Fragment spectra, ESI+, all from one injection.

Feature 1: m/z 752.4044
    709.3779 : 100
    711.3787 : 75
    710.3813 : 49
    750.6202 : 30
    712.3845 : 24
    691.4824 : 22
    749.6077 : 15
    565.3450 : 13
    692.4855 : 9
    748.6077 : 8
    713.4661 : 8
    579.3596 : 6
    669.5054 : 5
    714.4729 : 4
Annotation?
Candidate ion formulas, none certain: C48H54N3O5+ (61% of fragment height). Elutes at 10.8 min.

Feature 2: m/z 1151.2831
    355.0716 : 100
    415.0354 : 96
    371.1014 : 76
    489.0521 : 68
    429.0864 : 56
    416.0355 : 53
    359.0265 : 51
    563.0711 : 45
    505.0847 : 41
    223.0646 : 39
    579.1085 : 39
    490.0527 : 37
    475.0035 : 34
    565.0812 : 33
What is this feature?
Tentative composition C52H56NaO28+. Elutes at 10.7 min.

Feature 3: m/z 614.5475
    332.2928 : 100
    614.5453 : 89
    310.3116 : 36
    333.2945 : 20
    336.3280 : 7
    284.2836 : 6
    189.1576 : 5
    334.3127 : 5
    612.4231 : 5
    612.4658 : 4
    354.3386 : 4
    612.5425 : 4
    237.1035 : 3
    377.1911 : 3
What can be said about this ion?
Tentative composition C38H73NNaO3+. Another ion of the same compound would help confirm this. Elutes at 10.8 min.

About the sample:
Mass spectrometer: maXis
Study design: Fungus garden samples from the ant Trachymyrmex septentrionalis were collected at several sites and extracted for untargeted LC-MS/MS. The data serve as a test set for the Network Annotation Propagation tool, with no experimental comparison.
Method: C18 reversed phase, ESI, maXis Q-TOF
Run type: blank
Title: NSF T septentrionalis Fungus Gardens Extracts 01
